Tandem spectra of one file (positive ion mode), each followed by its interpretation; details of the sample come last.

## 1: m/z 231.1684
above 25% of base peak | 231.1684 [C11H23N2O3+ (precursor)] 86.0961 [C5H12N+ (loss of C6H11NO3)]
below 25% | 185.1629 [C10H21N2O+ (loss of CH2O2)] 118.0847 [C5H12NO2+ (loss of C6H11NO)] 87.0989 132.0990 213.1585 116.0697 222.1172 117.0739
Best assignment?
[M+H]+ of C11H22N2O3; a weak lead is H-Ile-Val-OH, CCC(C)C(N)C(=O)NC(C(=O)O)C(C)C or something close to it. Estimated probability 0.51. It comes off at 1.9 min.
Ranked candidates for C11H22N2O3 [M+H]+: H-Ile-Val-OH, CCC(C)C(N)C(=O)NC(C(=O)O)C(C)C: 0.51; Leucylvaline, CC(C)CC(N)C(=O)NC(C(=O)O)C(C)C: 0.06; something else: 0.43

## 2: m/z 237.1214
above 25% of base peak | 166.0840 [C9H12NO2+ (loss of C3H5NO)] 237.1226 [C12H17N2O3+ (precursor)] 120.0780 86.0960 [C5H12N+ (loss of C7H5NO3)]
below 25% | 121.0836 84.0803 [C5H10N+ (loss of C7H7NO3)] 109.0805 220.1360 155.9697 129.1013 [C6H13N2O+ (loss of C6H4O2)]
What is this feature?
[M+H]+ of C12H16N2O3; a weak lead is Ala-phe, CC(N)C(=O)NC(Cc1ccccc1)C(=O)O or something close to it. Likely class: Carboxylic acids and derivatives. Estimated probability 0.55. It comes off at 1.9 min.
Ranked candidates for C12H16N2O3 [M+H]+: Ala-phe, CC(N)C(=O)NC(Cc1ccccc1)C(=O)O: 0.22; beta-Ala-Phe, NCCC(=O)NC(Cc1ccccc1)C(=O)O: 0.12; something else: 0.66

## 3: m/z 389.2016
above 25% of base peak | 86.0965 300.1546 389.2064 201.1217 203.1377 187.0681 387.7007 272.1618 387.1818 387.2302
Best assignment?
Small ions: 86.0965 C5H12N+. Often a marker: 86.0965 (leucine or isoleucine immonium); isomers are possible. Formula candidates: C16H29N4O7+ 0.13. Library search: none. It comes off at 1.9 min.

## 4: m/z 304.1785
above 25% of base peak | 304.1750 [C15H22N5O2+ (precursor)] 245.1273 [C14H17N2O2+ (loss of CH5N3)]
below 25% | 213.1581 86.0961 [C5H12N+] 187.1051 173.0922 217.1305 [C13H17N2O+ (loss of C2H5N3O)] 159.1115 [C7H15N2O2+ (loss of C8H7N3)] 129.1020 [C6H13N2O+ (loss of C9H9N3O)] 147.1117 [C6H15N2O2+ (loss of C9H7N3)]
Best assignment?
Ion formula probably C15H22N5O2+. A better scan would help confirm this. Estimated probability 0.67. It comes off at 1.9 min.
Ranked candidates for C15H21N5O2 [M+H]+: N=C(N)NCCCC1NC(=O)C(Cc2ccccc2)NC1=O: 0.47; something else: 0.53

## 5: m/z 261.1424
above 25% of base peak | 261.1417 [C11H21N2O5+ (precursor)] 132.1006 [C6H14NO2+ (loss of C5H7NO3)] 86.0956 [C5H12N+ (loss of C6H9NO5)]
below 25% | 198.1111 [C10H16NO3+ (loss of CH5NO2)] 120.0788 [C8H10N+ (loss of C3H11NO5)] 189.1213 [C8H17N2O3+ (loss of C3H4O2)] 244.1154 [C11H18NO5+ (loss of NH3)] 84.0431 [C4H6NO+ (loss of C7H15NO4)] 188.0737 130.0499 [C5H8NO3+ (loss of C6H13NO2)]
Annotation?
[M+H]+ of C11H20N2O5; a weak lead is gamma-Glutamylleucine, CC(C)CC(NC(=O)CCC(N)C(=O)O)C(=O)O or something close to it. Estimated probability 0.51. It comes off at 1.9 min.
Ranked candidates for C11H20N2O5 [M+H]+: gamma-Glutamylleucine, CC(C)CC(NC(=O)CCC(N)C(=O)O)C(=O)O: 0.51; gamma-Glu-Ile, CCC(C)C(NC(=O)CCC(N)C(=O)O)C(=O)O: 0.14; something else: 0.35

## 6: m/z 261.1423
above 25% of base peak | 120.0797 [C8H10N+ (loss of C3H11NO5)] 261.1429 [C11H21N2O5+ (precursor)] 219.1481 175.1171 86.0947 [C5H12N+ (loss of C6H9NO5)] 255.1483
below 25% | 247.1430 136.0753 [C8H10NO+ (loss of C3H11NO4)] 132.0990 121.0793
Which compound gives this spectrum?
Likely formula C11H20N2O5 ([M+H]+, ion C11H21N2O5+). Estimated probability 0.77. It comes off at 1.9 min.

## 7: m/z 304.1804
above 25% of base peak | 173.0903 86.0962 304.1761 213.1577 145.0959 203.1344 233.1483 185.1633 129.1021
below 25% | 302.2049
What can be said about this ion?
Small ions: 86.0962 C5H12N+. Often a marker: 86.0962 (leucine or isoleucine immonium); isomers are possible. No formula scored well. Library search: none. It comes off at 1.9 min.

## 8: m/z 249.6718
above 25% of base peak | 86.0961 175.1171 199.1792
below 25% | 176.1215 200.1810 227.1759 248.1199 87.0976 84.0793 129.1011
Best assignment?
No formula scored well. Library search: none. It comes off at 1.9 min.

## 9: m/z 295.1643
above 25% of base peak | 86.0965 [C5H12N+] 295.1649 [C15H23N2O4+ (precursor)] 277.1163 120.0796 [C8H10N+ (loss of C7H13NO4)]
below 25% | 84.0440 [C4H6NO+] 166.0846 [C9H12NO2+ (loss of C6H11NO2)] 231.1106 [C13H15N2O2+ (loss of C2H8O2)] 278.1194 84.0818 [C5H10N+] 205.0902
Best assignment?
[M+H]+ of C15H22N2O4; a weak lead is H-Leu-Tyr-OH, CC(C)CC(N)C(=O)NC(Cc1ccc(O)cc1)C(=O)O or something close to it. Likely class: Carboxylic acids and derivatives. Estimated probability 0.66. It comes off at 1.9 min.
Ranked candidates for C15H22N2O4 [M+H]+: H-Leu-Tyr-OH, CC(C)CC(N)C(=O)NC(Cc1ccc(O)cc1)C(=O)O: 0.16; Ile-Tyr, CCC(C)C(N)C(=O)NC(Cc1ccc(O)cc1)C(=O)O: 0.05; something else: 0.79

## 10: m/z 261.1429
above 25% of base peak | 261.1425 [C11H21N2O5+ (precursor)] 132.1005 [C6H14NO2+ (loss of C5H7NO3)] 86.0964 [C5H12N+ (loss of C6H9NO5)]
below 25% | 198.1125 [C10H16NO3+ (loss of CH5NO2)] 120.0793 [C8H10N+ (loss of C3H11NO5)] 84.0434 [C4H6NO+ (loss of C7H15NO4)] 245.0918 244.1159 [C11H18NO5+ (loss of NH3)] 175.1159 130.0478 [C5H8NO3+ (loss of C6H13NO2)]
What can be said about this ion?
[M+H]+ of C11H20N2O5; a weak lead is gamma-Glutamylleucine, CC(C)CC(NC(=O)CCC(N)C(=O)O)C(=O)O or something close to it. Estimated probability 0.53. It comes off at 1.9 min.
Ranked candidates for C11H20N2O5 [M+H]+: gamma-Glutamylleucine, CC(C)CC(NC(=O)CCC(N)C(=O)O)C(=O)O: 0.53; gamma-Glu-Ile, CCC(C)C(NC(=O)CCC(N)C(=O)O)C(=O)O: 0.14; something else: 0.33

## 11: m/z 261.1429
above 25% of base peak | 261.1425 [C11H21N2O5+ (precursor)] 132.0992 [C6H14NO2+ (loss of C5H7NO3)]
below 25% | 86.0954 [C5H12N+ (loss of C6H9NO5)] 244.1171 [C11H18NO5+ (loss of NH3)] 120.0784 [C8H10N+ (loss of C3H11NO5)] 84.0436 [C4H6NO+ (loss of C7H15NO4)] 198.1122 [C10H16NO3+ (loss of CH5NO2)] 130.0503 [C5H8NO3+ (loss of C6H13NO2)] 133.1043 219.1426
Annotation?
[M+H]+ of C11H20N2O5; a weak lead is gamma-Glutamylleucine, CC(C)CC(NC(=O)CCC(N)C(=O)O)C(=O)O or something close to it. Estimated probability 0.52. It comes off at 2.0 min.
Ranked candidates for C11H20N2O5 [M+H]+: gamma-Glutamylleucine, CC(C)CC(NC(=O)CCC(N)C(=O)O)C(=O)O: 0.52; gamma-Glu-Ile, CCC(C)C(NC(=O)CCC(N)C(=O)O)C(=O)O: 0.14; something else: 0.34

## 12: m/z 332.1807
above 25% of base peak | 86.0965 [C5H12N+] 330.2054 201.0838 [C8H13N2O4+ (loss of C6H13NO2)] 136.0751 [C8H10NO+ (loss of C6H16N2O5)] 175.1181 217.1157 [C9H17N2O4+ (loss of C5H9NO2)] 215.0996 [C9H15N2O4+ (loss of C5H11NO2)] 203.1026 [C8H15N2O4+ (loss of C6H11NO2)] 173.0906 [C7H13N2O3+ (loss of C7H13NO3)] 129.1021 [C6H13N2O+]
Best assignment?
Likely formula C14H25N3O6 ([M+H]+, ion C14H26N3O6+). A better scan would help confirm this. Estimated probability 0.91. It comes off at 2.0 min.

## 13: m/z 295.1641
above 25% of base peak | 86.0962 [C5H12N+] 295.1638 [C15H23N2O4+ (precursor)] 120.0793 [C8H10N+ (loss of C7H13NO4)]
below 25% | 136.0740 [C8H10NO+ (loss of C7H13NO3)] 177.1023 [C10H13N2O+ (loss of C5H10O3)] 182.0781 [C9H12NO3+ (loss of C6H11NO)] 129.0987 166.0861 [C9H12NO2+ (loss of C6H11NO2)] 205.0997 84.0809 [C5H10N+]
Identity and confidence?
[M+H]+ of C15H22N2O4; a weak lead is H-Leu-Tyr-OH, CC(C)CC(N)C(=O)NC(Cc1ccc(O)cc1)C(=O)O or something close to it. Likely class: Carboxylic acids and derivatives. Estimated probability 0.63. It comes off at 2.0 min.
Ranked candidates for C15H22N2O4 [M+H]+: H-Leu-Tyr-OH, CC(C)CC(N)C(=O)NC(Cc1ccc(O)cc1)C(=O)O: 0.63; Ile-Tyr, CCC(C)C(N)C(=O)NC(Cc1ccc(O)cc1)C(=O)O: 0.12; something else: 0.25

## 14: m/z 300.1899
above 25% of base peak | 300.1920 [C14H26N3O4+ (precursor)] 229.1515 [C11H21N2O3+ (loss of C3H5NO)] 86.0966 [C5H12N+] 120.0808 [C8H10N+ (loss of C6H16N2O4)] 248.1592 [C10H22N3O4+ (loss of C4H4)] 129.1022 [C6H13N2O+ (loss of C8H13NO3)] 141.1023 [C7H13N2O+ (loss of C7H13NO3)] 169.0943 [C8H13N2O2+ (loss of C6H13NO2)]
below 25% | 227.1756 [C12H23N2O2+ (loss of C2H3NO2)] 121.0811
What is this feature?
Likely formula C14H25N3O4 ([M+H]+, ion C14H26N3O4+). A better scan would help confirm this. Estimated probability 0.74. It comes off at 2.0 min.
Ranked candidates for C14H25N3O4 [M+H]+: Ala-Pro-Ile, CCC(C)C(NC(=O)C1CCCN1C(=O)C(C)N)C(=O)O: 0.25; Ala-Pro-Leu, CC(C)CC(NC(=O)C1CCCN1C(=O)C(C)N)C(=O)O: 0.11; Pro-Ala-Ile, CCC(C)C(NC(=O)C(C)NC(=O)C1CCCN1)C(=O)O: 0.05; something else: 0.59

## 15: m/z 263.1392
above 25% of base peak | 263.1391 [C11H23N2O3S+ (precursor)] 86.0961 [C5H12N+ (loss of C6H11NO3S)]
below 25% | 150.0557 [C5H12NO2S+ (loss of C6H11NO)] 120.0795 [C8H10N+ (loss of C3H13NO3S)] 84.0801 [C5H10N+ (loss of C6H13NO3S)] 87.0994 130.0865 [C6H12NO2+ (loss of C5H11NOS)] 175.1165 147.1124 [C6H15N2O2+ (loss of C5H8OS)] 156.0758
What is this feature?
Likely formula C11H22N2O3S ([M+H]+, ion C11H23N2O3S+). A better scan would help confirm this. Estimated probability 0.77. It comes off at 2.0 min.

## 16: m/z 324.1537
above 25% of base peak | 159.0749 [C6H11N2O3+ (loss of C9H11NO2)] 166.0850 [C9H12NO2+ (loss of C6H10N2O3)] 324.1562 [C15H22N3O5+ (precursor)] 253.1167 [C12H17N2O4+ (loss of C3H5NO)] 120.0794 [C8H10N+] 86.0959 [C5H12N+]
below 25% | 131.0793 [C5H11N2O2+ (loss of C10H11NO3)] 167.0891 160.0757 322.1674
What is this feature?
[M+H]+ of C15H21N3O5; probably Ala-Ser-Phe, CC(N)C(=O)NC(CO)C(=O)NC(Cc1ccccc1)C(=O)O or a near isomer. Estimated probability 0.73. It comes off at 2.0 min.
Ranked candidates for C15H21N3O5 [M+H]+: Ala-Ser-Phe, CC(N)C(=O)NC(CO)C(=O)NC(Cc1ccccc1)C(=O)O: 0.73; something else: 0.27

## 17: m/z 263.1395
above 25% of base peak | 263.1405 [C11H23N2O3S+ (precursor)] 86.0959 [C5H12N+ (loss of C6H11NO3S)] 150.0546
below 25% | 84.0456 244.1408 110.0715 129.1022 [C6H13N2O+ (loss of C5H10O2S)] 143.1188 241.1144 136.1542
What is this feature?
[M+H]+ of C11H22N2O3S; a weak lead is Leu-met, CSCCC(NC(=O)C(N)CC(C)C)C(=O)O or something close to it. A better scan would help confirm this. Estimated probability 0.54. It comes off at 2.0 min.
Ranked candidates for C11H22N2O3S [M+H]+: H-Ile-Met-OH, CCC(C)C(N)C(=O)NC(CCSC)C(=O)O: 0.07; Leu-met, CSCCC(NC(=O)C(N)CC(C)C)C(=O)O: 0.03; something else: 0.90

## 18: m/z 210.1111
above 25% of base peak | 136.0748 [C8H10NO+ (loss of C3H6O2)] 210.1107 [C11H16NO3+ (precursor)]
below 25% | 193.0886 193.0476 119.0499 [C8H7O+ (loss of C3H9NO2)] 86.0941 [C5H12N+ (loss of C6H4O3)] 151.0733 [C9H11O2+ (loss of C2H5NO)] 110.0705 177.0936 145.0976
Best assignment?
Likely formula C11H15NO3 ([M+H]+, ion C11H16NO3+). Estimated probability 0.90. It comes off at 2.0 min.
Ranked candidates for C11H15NO3 [M+H]+: Tyrosine ethyl ester, CCOC(=O)C(N)Cc1ccc(O)cc1: 0.26; something else: 0.74

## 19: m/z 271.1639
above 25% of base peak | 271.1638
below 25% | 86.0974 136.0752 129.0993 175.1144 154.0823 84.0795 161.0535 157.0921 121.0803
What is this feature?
Ion formula probably C13H23N2O4+. Another ion of the same compound would help confirm this. It comes off at 2.1 min.

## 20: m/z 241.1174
above 25% of base peak | 197.1252 [C10H17N2O2+ (loss of CO2)] 134.0964 [C9H12N+ (loss of C2H5NO4)]
below 25% | 241.1165 [C11H17N2O4+ (precursor)] 86.0943 [C5H12N+ (loss of C6H5NO4)] 206.1286 227.1722 121.0830 168.0405 195.0924 152.1118
Identity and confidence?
Likely formula C11H16N2O4 ([M+H]+, ion C11H17N2O4+). A better scan would help confirm this. Estimated probability 0.76. It comes off at 2.1 min.

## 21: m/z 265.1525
above 25% of base peak | 120.0797 [C8H10N+ (loss of C6H11NO3)] 265.1512 [C14H21N2O3+ (precursor)]
below 25% | 86.0963 [C5H12N+ (loss of C9H9NO3)] 233.1600 121.0840 175.1158 104.0519 105.0496 261.1599 129.1034
What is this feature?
[M+H]+ of C14H20N2O3; probably Phenylalanylvaline, CC(C)C(NC(=O)C(N)Cc1ccccc1)C(=O)O or a near isomer. Likely class: Carboxylic acids and derivatives. Estimated probability 0.84. It comes off at 2.1 min.
Ranked candidates for C14H20N2O3 [M+H]+: Phenylalanylvaline, CC(C)C(NC(=O)C(N)Cc1ccccc1)C(=O)O: 0.84; something else: 0.16

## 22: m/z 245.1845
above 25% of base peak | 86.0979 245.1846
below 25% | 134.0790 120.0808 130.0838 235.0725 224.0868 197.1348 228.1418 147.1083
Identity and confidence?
The ion is C12H25N2O3+. May be an in-source fragment. It comes off at 2.2 min.

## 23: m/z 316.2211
above 25% of base peak | 86.0956 [C5H12N+] 199.1441 [C10H19N2O2+ (loss of C5H11NO2)] 187.1047 [C8H15N2O3+ (loss of C7H15NO)] 201.1218 [C9H17N2O3+ (loss of C6H13NO)] 120.0803 [C8H10N+ (loss of C7H20N2O4)] 159.1091 129.1014 [C6H13N2O+ (loss of C9H17NO3)] 159.0892 [C10H11N2+ (loss of C5H19NO4)] 173.1277 [C8H17N2O2+ (loss of C7H13NO2)] 116.0688 [C5H10NO2+]
Identity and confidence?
Likely formula C15H29N3O4 ([M+H]+, ion C15H30N3O4+). A better scan would help confirm this. Estimated probability 0.90. It comes off at 2.2 min.

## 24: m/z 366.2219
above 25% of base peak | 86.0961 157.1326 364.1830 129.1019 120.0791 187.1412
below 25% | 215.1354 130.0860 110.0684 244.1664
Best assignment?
Small ions: 86.0961 C5H12N+. Often a marker: 86.0961 (leucine or isoleucine immonium); isomers are possible. No formula scored well. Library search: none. It comes off at 2.2 min.

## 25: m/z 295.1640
above 25% of base peak | 136.0742 [C8H10NO+ (loss of C7H13NO3)] 295.1626 [C15H23N2O4+ (precursor)]
below 25% | 86.0963 [C5H12N+] 137.0765 120.0813 [C8H10N+ (loss of C7H13NO4)] 84.0811 [C5H10N+] 119.0468 [C8H7O+ (loss of C7H16N2O3)] 136.0533 200.1372 129.1008
Identity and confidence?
[M+H]+ of C15H22N2O4; a weak lead is H-Tyr-Ile-OH, CCC(C)C(NC(=O)C(N)Cc1ccc(O)cc1)C(=O)O or something close to it. Estimated probability 0.60. It comes off at 2.2 min.
Ranked candidates for C15H22N2O4 [M+H]+: H-Tyr-Ile-OH, CCC(C)C(NC(=O)C(N)Cc1ccc(O)cc1)C(=O)O: 0.20; H-Tyr-Leu-OH, CC(C)CC(NC(=O)C(N)Cc1ccc(O)cc1)C(=O)O: 0.09; something else: 0.71

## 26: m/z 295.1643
above 25% of base peak | 86.0968 [C5H12N+] 295.1657 [C15H23N2O4+ (precursor)] 136.0737 [C8H10NO+ (loss of C7H13NO3)] 120.0798 [C8H10N+ (loss of C7H13NO4)] 129.1021 [C6H13N2O+ (loss of C9H10O3)] 143.1145
below 25% | 119.0458 [C3H7N2O3+ (loss of C12H16O)] 292.1755 202.0995 121.0858
What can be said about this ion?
Likely formula C15H22N2O4 ([M+H]+, ion C15H23N2O4+). Likely class: Carboxylic acids and derivatives. A better scan would help confirm this. Estimated probability 0.89. It comes off at 2.2 min.

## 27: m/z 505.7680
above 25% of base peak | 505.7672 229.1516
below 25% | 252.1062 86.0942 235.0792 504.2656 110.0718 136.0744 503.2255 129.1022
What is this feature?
Small ions: 86.0942 C5H12N+. Often a marker: 86.0942 (leucine or isoleucine immonium); isomers are possible. No formula scored well. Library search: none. It comes off at 2.2 min.

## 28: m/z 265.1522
above 25% of base peak | 265.1502 [C14H21N2O3+ (precursor)] 166.0836 [C9H12NO2+ (loss of C5H9NO)] 86.0957 [C5H12N+ (loss of C9H9NO3)] 121.0839 [C5H13O3+ (loss of C9H8N2)] 116.0699 [C5H10NO2+ (loss of C9H11NO)] 120.0786 [C8H10N+ (loss of C6H11NO3)]
below 25% | 263.1342 147.1099 [C6H15N2O2+ (loss of C8H6O)] 183.1084 218.1199
What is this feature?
Likely formula C14H20N2O3 ([M+H]+, ion C14H21N2O3+). Likely class: Carboxylic acids and derivatives. A better scan would help confirm this. Estimated probability 0.79. It comes off at 2.2 min.
Ranked candidates for C14H20N2O3 [M+H]+: 2-(5-aminopentanoylamino)-3-phenylpropanoic acid, NCCCCC(=O)NC(Cc1ccccc1)C(=O)O: 0.15; Valylphenylalanine, CC(C)C(N)C(=O)NC(Cc1ccccc1)C(=O)O: 0.03; Phenamide, CC(C)(N)CC(=O)NC(Cc1ccccc1)C(=O)O: 0.03; 2-(4-aminopentanoylamino)-3-phenylpropanoic acid, CC(N)CCC(=O)NC(Cc1ccccc1)C(=O)O: 0.03; something else: 0.76

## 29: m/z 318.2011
above 25% of base peak | 86.0961 [C5H12N+] 159.1115 [C7H15N2O2+ (loss of C7H13NO3)] 318.2025 [C14H28N3O5+ (precursor)] 173.1261 [C8H17N2O2+ (loss of C6H11NO3)] 316.2078 187.1035 120.0804 [C8H10N+ (loss of C6H18N2O5)] 104.0512 102.0901 [C5H12NO+] 233.1633
Identity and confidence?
Likely formula C14H27N3O5 ([M+H]+, ion C14H28N3O5+). A better scan would help confirm this. Estimated probability 0.93. It comes off at 2.3 min.

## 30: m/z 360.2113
above 25% of base peak | 358.7026 86.0970 [C5H12N+] 215.1376 [C10H19N2O3+ (loss of C6H11NO3)] 118.0865 [C5H12NO2+] 243.1324 [C11H19N2O4+ (loss of C5H11NO2)] 309.1666 342.2019 [C16H28N3O5+ (loss of H2O)]
below 25% | 228.1297 244.1645 [C11H22N3O3+ (loss of C5H8O3)] 147.1087
What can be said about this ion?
Likely formula C16H29N3O6 ([M+H]+, ion C16H30N3O6+). Estimated probability 0.92. It comes off at 2.3 min.

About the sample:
Sample origin: Mus musculus
Mass spectrometer: maXis
Study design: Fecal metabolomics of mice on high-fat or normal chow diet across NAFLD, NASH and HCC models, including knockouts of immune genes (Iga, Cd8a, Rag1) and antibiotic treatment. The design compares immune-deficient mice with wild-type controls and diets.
Extract: ethanol-water (9:1)
Time: 6 months
Antibiotics: none
Strain: C57Bl/6
Method: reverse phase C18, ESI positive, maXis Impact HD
Material: feces
Treatment: normal chow diet
Genotype: wild type
Data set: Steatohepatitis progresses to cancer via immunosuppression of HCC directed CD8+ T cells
